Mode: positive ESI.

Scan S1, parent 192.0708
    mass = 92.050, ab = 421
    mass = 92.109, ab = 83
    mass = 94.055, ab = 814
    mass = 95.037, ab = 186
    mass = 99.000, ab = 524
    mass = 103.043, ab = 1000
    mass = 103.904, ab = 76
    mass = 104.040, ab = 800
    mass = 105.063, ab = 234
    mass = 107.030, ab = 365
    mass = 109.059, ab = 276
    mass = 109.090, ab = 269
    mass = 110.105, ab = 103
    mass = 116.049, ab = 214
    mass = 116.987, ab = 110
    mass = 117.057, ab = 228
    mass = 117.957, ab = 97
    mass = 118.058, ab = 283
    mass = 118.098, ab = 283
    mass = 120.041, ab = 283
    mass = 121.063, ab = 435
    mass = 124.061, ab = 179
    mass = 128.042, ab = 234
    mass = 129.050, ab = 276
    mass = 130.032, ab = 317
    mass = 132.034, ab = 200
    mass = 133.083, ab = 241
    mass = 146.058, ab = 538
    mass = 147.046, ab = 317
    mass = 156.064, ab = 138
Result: No confident match or formula. RT = 412 s

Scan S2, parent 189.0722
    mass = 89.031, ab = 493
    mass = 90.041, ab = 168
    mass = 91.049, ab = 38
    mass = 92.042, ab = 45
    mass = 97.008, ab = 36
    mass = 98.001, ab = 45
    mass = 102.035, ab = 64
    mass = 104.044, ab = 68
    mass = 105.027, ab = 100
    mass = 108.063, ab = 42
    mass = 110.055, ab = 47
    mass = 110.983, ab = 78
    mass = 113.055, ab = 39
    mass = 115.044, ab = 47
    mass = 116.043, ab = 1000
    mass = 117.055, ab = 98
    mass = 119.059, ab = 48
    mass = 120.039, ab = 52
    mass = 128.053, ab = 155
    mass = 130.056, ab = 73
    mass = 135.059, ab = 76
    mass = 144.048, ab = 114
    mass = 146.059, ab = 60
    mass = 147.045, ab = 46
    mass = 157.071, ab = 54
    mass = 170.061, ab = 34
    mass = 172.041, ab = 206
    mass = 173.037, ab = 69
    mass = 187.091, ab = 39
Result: Not annotated. RT = 413 s

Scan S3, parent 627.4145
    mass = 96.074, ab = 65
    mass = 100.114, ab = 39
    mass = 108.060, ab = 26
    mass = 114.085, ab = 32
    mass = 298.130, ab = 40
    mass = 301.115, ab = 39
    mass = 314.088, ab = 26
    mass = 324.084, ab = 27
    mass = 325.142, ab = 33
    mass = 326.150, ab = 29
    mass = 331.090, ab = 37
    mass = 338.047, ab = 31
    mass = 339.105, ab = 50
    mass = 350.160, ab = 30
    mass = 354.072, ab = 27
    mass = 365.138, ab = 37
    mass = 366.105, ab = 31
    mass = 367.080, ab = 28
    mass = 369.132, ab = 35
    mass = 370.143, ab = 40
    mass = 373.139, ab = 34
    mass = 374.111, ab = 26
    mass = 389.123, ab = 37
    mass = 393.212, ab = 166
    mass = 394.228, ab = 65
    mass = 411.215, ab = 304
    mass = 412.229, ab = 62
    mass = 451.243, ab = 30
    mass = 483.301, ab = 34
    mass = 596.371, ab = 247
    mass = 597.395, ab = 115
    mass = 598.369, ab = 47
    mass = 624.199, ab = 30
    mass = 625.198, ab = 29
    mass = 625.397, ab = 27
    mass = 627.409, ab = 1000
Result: Losses from the precursor: CH5N to 596.371. Fragments with one fitting formula: 100.114 C6H14N+. RT = 415 s

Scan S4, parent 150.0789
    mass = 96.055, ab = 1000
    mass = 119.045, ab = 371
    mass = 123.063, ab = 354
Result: C6H8N5+; most likely C6H7N5 as [M+H]+. No structure assigned. Estimated probability 0.92. RT = 419 s.
Ranked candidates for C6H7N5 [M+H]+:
- 3-methyladenine, Cn1cnc(=N)c2nc[nH]c21 36%
- 4-methylpurin-2-amine, CC12N=CN=C1C=NC(N)=N2 8%
- other 56%
Fragment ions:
- m/z 96.055 C4H6N3+ (C2H2N2 lost)

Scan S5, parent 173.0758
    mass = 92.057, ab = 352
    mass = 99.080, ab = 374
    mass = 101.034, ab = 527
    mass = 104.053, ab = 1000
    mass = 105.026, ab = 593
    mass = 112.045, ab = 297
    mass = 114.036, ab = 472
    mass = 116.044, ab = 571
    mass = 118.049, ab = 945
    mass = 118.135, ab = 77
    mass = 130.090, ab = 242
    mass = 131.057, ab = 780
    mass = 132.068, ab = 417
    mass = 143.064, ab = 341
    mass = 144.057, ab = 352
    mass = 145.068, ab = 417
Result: Losses from the precursor: CH2O to 143.064. RT = 423 s

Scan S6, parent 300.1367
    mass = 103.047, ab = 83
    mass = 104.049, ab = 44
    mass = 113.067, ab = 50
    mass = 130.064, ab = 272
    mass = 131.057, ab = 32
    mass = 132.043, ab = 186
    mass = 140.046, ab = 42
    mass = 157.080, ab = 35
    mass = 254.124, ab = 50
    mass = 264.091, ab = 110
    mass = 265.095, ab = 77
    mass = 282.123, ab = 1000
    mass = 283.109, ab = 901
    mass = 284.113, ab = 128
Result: Tentative formulas, best first: C16H18N3O3+ (76% of fragment height). The first would be C16H17N3O3 as [M+H]+. Assuming C16H18N3O3+: fragment formulas: 283.109 C16H15N2O3+, 282.123 C16H16N3O2+, 265.095 C16H13N2O2+, 140.046 C5H6N3O2+, 130.064 C9H8N+, 104.049 C7H6N+. Losses from the precursor: NH3 to 283.109, H2O to 282.123. RT = 429 s

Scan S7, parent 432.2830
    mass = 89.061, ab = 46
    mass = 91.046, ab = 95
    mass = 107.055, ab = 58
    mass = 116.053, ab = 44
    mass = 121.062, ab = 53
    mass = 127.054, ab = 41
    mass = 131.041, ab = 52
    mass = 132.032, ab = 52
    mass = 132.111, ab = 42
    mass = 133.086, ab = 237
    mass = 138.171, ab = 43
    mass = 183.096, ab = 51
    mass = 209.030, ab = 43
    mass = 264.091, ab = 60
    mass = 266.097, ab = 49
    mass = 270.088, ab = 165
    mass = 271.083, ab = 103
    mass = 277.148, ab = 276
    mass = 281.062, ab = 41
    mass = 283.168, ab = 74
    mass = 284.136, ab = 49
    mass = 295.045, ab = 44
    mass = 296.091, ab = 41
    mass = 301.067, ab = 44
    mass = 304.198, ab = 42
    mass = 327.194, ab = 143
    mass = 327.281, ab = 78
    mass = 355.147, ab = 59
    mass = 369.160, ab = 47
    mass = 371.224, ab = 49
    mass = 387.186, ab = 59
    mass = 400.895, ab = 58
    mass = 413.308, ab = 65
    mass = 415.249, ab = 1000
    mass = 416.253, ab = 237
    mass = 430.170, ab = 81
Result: Ion formula probably C18H42NO10+. This spectrum alone may not be enough to confirm it. Much of the strong signal is not assigned to this ion. RT = 432 s

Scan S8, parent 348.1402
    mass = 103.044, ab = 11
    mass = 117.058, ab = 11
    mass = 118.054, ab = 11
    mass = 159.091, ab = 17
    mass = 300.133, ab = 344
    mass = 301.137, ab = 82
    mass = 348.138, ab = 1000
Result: Tentative formulas, best first: C17H22N3O3S+ (77% of fragment height). RT = 433 s

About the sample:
Listed for the study as a whole: Salinispora, Pseudomonas stutzeri, Pseudomonas plecoglossicida, Bacillus velezensis
Acquired on: micrOTOF-Q II
Preparation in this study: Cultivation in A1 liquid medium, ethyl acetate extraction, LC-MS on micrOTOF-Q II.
This injection: material: culture extract; medium: A1 liquid medium; extract: ethyl acetate
Dataset: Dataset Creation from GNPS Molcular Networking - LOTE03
